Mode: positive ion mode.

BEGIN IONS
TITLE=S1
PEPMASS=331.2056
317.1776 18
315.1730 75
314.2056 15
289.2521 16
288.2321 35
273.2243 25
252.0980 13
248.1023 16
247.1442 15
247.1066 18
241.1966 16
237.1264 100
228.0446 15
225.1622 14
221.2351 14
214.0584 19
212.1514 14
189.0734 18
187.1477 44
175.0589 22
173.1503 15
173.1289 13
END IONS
Best ion formula, uncertain: C24H27O+. This ion alone may not settle the call. Eluted at 7.7 min.

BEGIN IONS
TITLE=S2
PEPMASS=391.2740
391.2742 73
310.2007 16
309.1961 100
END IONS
Best ion formula, uncertain: C26H35N2O+. Eluted at 7.9 min.
Assigned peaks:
- 391.2742: C26H35N2O+ precursor
- 309.1961: C20H25N2O+ (C6H10 lost)

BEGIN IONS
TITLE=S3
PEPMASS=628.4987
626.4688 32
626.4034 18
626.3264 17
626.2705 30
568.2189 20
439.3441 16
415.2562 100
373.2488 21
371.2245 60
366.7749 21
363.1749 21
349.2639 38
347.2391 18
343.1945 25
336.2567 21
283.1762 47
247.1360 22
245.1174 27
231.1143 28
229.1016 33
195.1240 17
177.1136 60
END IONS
Best ion formula, uncertain: C32H70NO10+. Eluted at 8.0 min.

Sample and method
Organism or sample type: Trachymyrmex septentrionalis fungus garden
Acquired on: maXis
Extract: dichloromethane/methanol
Method: C18 reversed phase, ESI, maXis Q-TOF
Material: fungus garden
Study: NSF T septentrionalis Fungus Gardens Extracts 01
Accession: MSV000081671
